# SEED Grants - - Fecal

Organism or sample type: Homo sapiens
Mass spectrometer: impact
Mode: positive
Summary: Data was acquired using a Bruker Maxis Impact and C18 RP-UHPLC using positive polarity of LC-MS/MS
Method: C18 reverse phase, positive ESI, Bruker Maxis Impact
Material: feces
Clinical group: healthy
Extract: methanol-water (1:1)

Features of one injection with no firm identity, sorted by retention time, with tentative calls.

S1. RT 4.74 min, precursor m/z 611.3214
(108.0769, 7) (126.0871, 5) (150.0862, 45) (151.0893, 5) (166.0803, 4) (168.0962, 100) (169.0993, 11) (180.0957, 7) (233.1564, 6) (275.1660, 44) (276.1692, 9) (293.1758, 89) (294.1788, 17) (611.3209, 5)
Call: No confident match or formula.

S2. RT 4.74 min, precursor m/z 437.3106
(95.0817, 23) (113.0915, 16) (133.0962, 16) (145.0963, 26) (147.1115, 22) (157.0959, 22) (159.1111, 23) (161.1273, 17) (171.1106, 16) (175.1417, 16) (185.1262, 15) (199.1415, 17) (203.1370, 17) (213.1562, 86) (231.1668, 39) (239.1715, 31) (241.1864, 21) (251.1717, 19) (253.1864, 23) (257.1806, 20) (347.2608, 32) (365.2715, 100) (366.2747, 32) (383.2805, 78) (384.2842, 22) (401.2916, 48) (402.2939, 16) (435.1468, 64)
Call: Precursor loses 2 H2O to 401.2916, 3 H2O to 383.2805. By mass alone: 147.1115 C6H15N2O2+.

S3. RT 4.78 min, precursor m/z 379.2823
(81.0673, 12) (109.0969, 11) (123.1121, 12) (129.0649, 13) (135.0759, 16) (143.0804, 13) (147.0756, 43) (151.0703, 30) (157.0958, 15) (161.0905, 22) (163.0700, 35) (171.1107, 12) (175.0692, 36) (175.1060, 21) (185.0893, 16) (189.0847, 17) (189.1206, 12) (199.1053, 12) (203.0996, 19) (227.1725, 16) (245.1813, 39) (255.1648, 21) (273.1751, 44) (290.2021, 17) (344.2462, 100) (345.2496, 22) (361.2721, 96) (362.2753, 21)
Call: Tentative formulas, best first: C18H39N2O6+ 0.12. Precursor loses H2O to 361.2721, H2O + NH3 to 344.2462. By mass alone: 161.0905 C6H13N2O3+.

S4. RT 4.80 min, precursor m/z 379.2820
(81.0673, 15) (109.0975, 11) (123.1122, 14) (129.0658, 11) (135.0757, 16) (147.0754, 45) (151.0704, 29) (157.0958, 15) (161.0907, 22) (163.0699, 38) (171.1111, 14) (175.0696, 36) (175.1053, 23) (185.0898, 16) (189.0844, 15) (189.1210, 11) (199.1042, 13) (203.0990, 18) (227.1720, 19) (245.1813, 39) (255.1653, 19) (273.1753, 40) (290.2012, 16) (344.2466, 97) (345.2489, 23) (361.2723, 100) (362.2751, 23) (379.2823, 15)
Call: Tentative formulas, best first: C18H39N2O6+ 0.18. Precursor loses H2O to 361.2723, H2O + NH3 to 344.2466. By mass alone: 161.0907 C6H13N2O3+, 147.0754 C5H11N2O3+.

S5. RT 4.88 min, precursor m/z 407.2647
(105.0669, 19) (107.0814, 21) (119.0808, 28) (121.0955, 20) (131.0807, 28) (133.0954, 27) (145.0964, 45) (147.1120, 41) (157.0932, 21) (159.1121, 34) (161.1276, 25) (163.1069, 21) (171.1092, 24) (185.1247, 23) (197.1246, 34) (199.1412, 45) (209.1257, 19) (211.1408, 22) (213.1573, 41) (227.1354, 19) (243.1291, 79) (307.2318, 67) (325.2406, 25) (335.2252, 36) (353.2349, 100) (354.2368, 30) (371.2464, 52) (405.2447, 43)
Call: Precursor loses 2 H2O to 371.2464, 3 H2O to 353.2349. By mass alone: 121.0955 C4H13N2O2+.

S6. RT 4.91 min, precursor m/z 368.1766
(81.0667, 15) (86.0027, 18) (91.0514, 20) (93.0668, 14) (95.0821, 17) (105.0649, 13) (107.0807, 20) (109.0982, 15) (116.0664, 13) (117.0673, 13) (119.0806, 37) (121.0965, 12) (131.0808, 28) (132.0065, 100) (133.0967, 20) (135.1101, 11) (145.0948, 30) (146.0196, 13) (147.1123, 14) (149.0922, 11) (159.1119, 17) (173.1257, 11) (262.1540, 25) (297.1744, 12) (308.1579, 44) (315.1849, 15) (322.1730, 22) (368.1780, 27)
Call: Precursor loses CH2O2 to 322.1730, C2H4O2 to 308.1579.

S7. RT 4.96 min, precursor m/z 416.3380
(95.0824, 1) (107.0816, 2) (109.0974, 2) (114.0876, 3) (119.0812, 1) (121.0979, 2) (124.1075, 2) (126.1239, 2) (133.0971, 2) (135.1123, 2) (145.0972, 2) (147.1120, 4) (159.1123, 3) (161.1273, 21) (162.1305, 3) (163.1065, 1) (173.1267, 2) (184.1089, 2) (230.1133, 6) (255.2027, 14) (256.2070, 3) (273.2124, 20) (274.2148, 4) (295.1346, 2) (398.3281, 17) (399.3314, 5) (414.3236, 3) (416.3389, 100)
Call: Tentative formulas, best first: C24H42N5O+ 0.08. Precursor loses H2O to 398.3281. By mass alone: 163.1065 C6H15N2O3+.

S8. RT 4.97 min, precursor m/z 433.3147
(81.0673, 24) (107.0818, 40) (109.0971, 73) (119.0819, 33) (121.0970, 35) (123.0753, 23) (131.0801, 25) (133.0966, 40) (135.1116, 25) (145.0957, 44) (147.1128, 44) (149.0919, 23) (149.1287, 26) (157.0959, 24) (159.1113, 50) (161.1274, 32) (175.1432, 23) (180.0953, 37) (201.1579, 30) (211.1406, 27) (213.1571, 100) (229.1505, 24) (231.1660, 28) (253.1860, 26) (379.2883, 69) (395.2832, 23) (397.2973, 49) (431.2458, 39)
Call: By mass alone: 145.0957 C6H13N2O2+, 135.1116 C5H15N2O2+, 131.0801 C5H11N2O2+.

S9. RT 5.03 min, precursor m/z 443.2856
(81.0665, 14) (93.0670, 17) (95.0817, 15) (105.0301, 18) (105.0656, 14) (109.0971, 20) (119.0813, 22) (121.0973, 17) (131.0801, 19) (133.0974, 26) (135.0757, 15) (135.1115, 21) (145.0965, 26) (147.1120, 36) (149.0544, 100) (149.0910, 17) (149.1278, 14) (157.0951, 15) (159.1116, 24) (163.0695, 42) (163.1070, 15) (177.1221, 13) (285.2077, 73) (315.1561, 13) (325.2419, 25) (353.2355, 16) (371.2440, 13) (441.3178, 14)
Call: By mass alone: 149.0910 C5H13N2O3+, 135.1115 C5H15N2O2+, 131.0801 C5H11N2O2+.

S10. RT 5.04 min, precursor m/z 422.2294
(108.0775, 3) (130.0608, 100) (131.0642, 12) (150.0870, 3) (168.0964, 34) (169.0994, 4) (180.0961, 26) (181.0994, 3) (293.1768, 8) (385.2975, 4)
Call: Tentative formulas, best first: C21H32N3O6+ 0.10.

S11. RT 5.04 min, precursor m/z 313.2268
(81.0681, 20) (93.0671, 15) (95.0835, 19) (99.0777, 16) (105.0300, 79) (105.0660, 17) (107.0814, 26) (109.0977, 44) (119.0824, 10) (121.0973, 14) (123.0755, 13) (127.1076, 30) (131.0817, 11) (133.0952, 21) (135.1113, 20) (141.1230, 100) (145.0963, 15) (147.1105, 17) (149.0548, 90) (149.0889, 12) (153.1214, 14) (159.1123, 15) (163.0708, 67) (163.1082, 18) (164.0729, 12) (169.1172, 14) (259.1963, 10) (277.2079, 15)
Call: Precursor loses 2 H2O to 277.2079, 3 H2O to 259.1963. By mass alone: 135.1113 C5H15N2O2+.

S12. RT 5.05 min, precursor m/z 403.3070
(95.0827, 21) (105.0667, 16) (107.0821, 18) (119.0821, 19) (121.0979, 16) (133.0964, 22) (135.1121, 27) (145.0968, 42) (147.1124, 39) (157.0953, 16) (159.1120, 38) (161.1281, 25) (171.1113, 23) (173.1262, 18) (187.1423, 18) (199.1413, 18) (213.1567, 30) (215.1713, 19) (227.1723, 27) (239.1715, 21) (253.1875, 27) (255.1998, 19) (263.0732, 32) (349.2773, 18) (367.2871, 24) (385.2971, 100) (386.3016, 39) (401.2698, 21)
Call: Tentative formulas, best first: C23H39N4O2+ 0.22. Precursor loses H2O to 385.2971, 2 H2O to 367.2871, 3 H2O to 349.2773.

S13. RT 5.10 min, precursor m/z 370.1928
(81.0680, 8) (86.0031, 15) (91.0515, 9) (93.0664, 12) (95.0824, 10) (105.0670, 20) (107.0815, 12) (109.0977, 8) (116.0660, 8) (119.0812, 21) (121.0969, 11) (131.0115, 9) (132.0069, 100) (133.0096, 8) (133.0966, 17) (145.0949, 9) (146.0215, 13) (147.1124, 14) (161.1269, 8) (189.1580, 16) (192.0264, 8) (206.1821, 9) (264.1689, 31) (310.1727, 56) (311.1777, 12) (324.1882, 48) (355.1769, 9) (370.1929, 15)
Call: Precursor loses CH2O2 to 324.1882, C2H4O2 to 310.1727.

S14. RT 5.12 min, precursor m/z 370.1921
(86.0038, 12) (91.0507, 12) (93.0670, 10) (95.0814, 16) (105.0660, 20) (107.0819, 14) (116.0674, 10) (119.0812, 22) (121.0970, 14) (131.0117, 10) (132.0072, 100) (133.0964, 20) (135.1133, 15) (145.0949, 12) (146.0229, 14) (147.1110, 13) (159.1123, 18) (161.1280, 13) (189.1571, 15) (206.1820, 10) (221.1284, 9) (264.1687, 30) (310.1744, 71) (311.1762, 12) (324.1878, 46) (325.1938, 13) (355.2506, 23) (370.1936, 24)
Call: Precursor loses CH2O2 to 324.1878.

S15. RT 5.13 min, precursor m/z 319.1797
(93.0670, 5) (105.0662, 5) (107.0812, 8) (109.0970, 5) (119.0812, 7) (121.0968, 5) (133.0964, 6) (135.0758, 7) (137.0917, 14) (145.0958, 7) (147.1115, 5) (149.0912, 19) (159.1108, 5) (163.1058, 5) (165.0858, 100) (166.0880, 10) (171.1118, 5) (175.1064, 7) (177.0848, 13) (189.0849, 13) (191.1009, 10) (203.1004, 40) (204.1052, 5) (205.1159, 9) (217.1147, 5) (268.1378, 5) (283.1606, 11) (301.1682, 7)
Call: Precursor loses 2 H2O to 283.1606. By mass alone: 145.0958 C6H13N2O2+.
